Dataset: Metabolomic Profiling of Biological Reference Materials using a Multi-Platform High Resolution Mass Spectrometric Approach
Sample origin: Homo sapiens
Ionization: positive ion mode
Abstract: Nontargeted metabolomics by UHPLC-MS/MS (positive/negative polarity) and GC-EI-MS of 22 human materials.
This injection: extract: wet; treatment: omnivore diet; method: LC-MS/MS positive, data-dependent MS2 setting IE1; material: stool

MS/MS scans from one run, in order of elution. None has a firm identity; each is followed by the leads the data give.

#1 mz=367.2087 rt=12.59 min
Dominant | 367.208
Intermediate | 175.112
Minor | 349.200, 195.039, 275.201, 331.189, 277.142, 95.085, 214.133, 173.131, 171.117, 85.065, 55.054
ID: Tentative composition C18H32NaO6+. (p = 0.81).
Peak assignments: 55.054 C4H7+; 85.065 C5H9O+; 95.085 C7H11+; 171.117 C13H15+; 175.112 C12H15O+; 275.201 C18H27O2+ (loss of H5NaO4); 277.142 C14H22NaO4+ (loss of C4H10O2); 349.200 C18H30NaO5+ (loss of H2O); 367.208 C18H32NaO6+ precursor

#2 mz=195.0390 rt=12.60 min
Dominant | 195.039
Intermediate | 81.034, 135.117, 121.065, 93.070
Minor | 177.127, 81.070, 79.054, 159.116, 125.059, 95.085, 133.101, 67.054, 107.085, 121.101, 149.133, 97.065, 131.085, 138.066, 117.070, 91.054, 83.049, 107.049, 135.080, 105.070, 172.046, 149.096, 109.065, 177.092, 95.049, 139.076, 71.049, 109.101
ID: Fragments with one fitting formula: 95.049 C6H7O+, 81.034 C5H5O+, 71.049 C4H7O+.

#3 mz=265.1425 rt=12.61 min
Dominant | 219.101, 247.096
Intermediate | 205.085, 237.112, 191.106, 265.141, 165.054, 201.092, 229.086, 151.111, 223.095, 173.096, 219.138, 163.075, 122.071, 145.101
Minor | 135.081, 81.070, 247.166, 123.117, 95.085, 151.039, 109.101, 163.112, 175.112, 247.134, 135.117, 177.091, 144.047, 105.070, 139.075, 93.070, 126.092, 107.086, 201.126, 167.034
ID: Losses from the precursor: C2H4 to 237.112, C3H6 to 223.095, CH2O2 to 219.138, C2H6O to 219.101. Fragments with one fitting formula: 163.112 C11H15O+, 151.111 C10H15O+, 145.101 C11H13+, 135.081 C9H11O+, 123.117 C9H15+, 122.071 C6H8N3+, 109.101 C8H13+, 105.070 C8H9+, 95.085 C7H11+, 81.070 C6H9+.

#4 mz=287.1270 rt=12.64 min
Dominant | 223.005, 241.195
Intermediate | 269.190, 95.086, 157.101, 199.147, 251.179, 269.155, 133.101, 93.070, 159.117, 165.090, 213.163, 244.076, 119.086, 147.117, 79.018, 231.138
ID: Tentative composition C17H19O4+. A better scan would help confirm this.

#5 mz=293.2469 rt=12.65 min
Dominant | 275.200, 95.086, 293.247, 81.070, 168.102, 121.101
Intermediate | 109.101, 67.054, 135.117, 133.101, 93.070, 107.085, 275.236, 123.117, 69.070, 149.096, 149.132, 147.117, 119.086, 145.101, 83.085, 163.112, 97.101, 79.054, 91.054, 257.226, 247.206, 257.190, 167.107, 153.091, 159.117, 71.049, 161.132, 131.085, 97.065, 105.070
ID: The ion is C19H33O2+. Likely class: Fatty Acyls. (p = 1.00).
Peak assignments: 67.054 C5H7+; 69.070 C5H9+; 71.049 C4H7O+; 79.054 C6H7+; 81.070 C6H9+; 83.085 C6H11+; 91.054 C7H7+; 93.070 C7H9+; 95.086 C7H11+; 97.065 C6H9O+; 97.101 C7H13+; 105.070 C8H9+; 107.085 C8H11+; 109.101 C8H13+; 119.086 C9H11+; 121.101 C9H13+; 123.117 C9H15+; 131.085 C10H11+; 133.101 C10H13+; 135.117 C10H15+; 145.101 C11H13+; 147.117 C11H15+; 149.096 C10H13O+; 149.132 C11H17+; 153.091 C9H13O2+; 159.117 C12H15+; 161.132 C12H17+; 163.112 C11H15O+; 167.107 C10H15O2+; 247.206 C17H27O+ (loss of C2H6O); 257.226 C19H29+ (loss of 2 H2O); 275.236 C19H31O+ (loss of H2O); 293.247 C19H33O2+ precursor

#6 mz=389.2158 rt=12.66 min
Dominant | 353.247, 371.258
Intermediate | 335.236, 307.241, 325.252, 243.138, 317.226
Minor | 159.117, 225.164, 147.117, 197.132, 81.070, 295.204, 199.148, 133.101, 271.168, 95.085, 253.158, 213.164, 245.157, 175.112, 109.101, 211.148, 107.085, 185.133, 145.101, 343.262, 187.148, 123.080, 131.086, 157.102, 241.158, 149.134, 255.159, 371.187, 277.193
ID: Fragments with one fitting formula: 159.117 C12H15+, 147.117 C11H15+, 133.101 C10H13+, 109.101 C8H13+, 95.085 C7H11+, 81.070 C6H9+.

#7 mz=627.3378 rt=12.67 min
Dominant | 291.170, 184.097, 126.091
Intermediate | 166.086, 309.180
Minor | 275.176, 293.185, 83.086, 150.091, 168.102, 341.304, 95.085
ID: C33H47N4O8+; most likely C33H46N4O8 as [M+H]+. No structure assigned. Likely class: Tetrapyrroles and derivatives. (p = 0.80).
Peak assignments: 83.086 C6H11+; 126.091 C7H12NO+; 150.091 C9H12NO+; 166.086 C9H12NO2+; 168.102 C9H14NO2+; 184.097 C9H14NO3+; 275.176 C16H23N2O2+; 291.170 C16H23N2O3+; 309.180 C16H25N2O4+

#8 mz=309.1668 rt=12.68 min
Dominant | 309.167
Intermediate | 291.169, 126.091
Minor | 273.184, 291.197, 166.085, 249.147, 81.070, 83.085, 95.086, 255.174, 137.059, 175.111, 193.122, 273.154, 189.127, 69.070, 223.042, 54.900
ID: Tentative composition C15H26NaO5+. This spectrum alone may not be enough to confirm it.

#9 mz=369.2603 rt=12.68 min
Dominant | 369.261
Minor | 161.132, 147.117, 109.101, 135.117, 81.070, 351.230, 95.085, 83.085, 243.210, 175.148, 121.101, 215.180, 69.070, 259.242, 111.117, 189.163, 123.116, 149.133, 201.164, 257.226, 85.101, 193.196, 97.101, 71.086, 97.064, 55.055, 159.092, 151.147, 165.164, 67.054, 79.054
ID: Fragments with one fitting formula: 165.164 C12H21+, 161.132 C12H17+, 149.133 C11H17+, 147.117 C11H15+, 135.117 C10H15+, 123.116 C9H15+, 121.101 C9H13+, 111.117 C8H15+, 109.101 C8H13+, 97.101 C7H13+, 97.064 C6H9O+, 95.085 C7H11+, 85.101 C6H13+, 83.085 C6H11+, 81.070 C6H9+, 79.054 C6H7+, 71.086 C5H11+, 69.070 C5H9+, 67.054 C5H7+, 55.055 C4H7+.

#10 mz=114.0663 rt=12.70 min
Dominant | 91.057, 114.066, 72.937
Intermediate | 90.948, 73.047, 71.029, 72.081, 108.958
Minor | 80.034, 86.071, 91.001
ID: Tentative composition C4H8N3O+. This spectrum alone may not be enough to confirm it. Some main peaks are unassigned, so the spectrum may be mixed.

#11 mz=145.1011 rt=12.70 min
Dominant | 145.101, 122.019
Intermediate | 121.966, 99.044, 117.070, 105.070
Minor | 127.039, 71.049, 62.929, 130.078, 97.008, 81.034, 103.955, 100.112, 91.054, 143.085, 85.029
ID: Tentative composition C11H13+. Some main peaks are unassigned, so the spectrum may be mixed.

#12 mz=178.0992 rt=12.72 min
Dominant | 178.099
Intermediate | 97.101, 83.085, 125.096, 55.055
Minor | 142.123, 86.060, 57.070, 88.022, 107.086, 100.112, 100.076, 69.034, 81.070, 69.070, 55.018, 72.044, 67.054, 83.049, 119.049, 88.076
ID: C8H17ClNO+; most likely C8H16ClNO as [M+H]+. No structure assigned. (p = 0.88).
Peak assignments: 55.018 C3H3O+; 55.055 C4H7+; 57.070 C4H9+; 67.054 C5H7+; 69.034 C4H5O+; 69.070 C5H9+; 72.044 C3H6NO+; 81.070 C6H9+ (loss of C2H8ClNO); 83.085 C6H11+ (loss of C2H6ClNO); 86.060 C4H8NO+ (loss of C4H9Cl); 97.101 C7H13+ (loss of CH4ClNO); 100.076 C5H10NO+ (loss of C3H7Cl); 100.112 C6H14N+ (loss of C2H3ClO); 142.123 C8H16NO+ (loss of HCl); 178.099 C8H17ClNO+ precursor
Ranked candidates for C8H16ClNO [M+H]+: 0.34 8-chlorooctanamide, NC(=O)CCCCCCCCl; 0.06 3-chlorooctanamide, CCCCCC(Cl)CC(N)=O; 0.60 other

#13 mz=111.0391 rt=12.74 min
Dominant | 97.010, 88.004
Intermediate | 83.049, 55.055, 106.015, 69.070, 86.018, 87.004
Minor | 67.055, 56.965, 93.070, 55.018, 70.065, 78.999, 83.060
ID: Not annotated.

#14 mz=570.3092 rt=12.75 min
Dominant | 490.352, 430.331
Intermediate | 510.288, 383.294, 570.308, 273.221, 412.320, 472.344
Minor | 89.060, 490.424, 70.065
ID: C29H48NO8S+; most likely C29H47NO8S as [M+H]+. No structure assigned. (p = 0.85).
Peak assignments: 273.221 C19H29O+; 383.294 C26H39O2+; 412.320 C27H42NO2+; 430.331 C27H44NO3+; 490.352 C29H48NO5+ (loss of SO3); 510.288 C27H44NO6S+ (loss of C2H4O2); 570.308 C29H48NO8S+ precursor

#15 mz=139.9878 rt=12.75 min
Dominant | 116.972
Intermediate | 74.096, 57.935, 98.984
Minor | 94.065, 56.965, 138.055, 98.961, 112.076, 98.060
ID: Likely inorganic or metal-containing ion. (p = 0.80)

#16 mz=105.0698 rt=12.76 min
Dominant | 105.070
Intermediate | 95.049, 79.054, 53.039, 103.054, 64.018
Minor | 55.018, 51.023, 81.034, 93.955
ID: The ion is C8H9+.
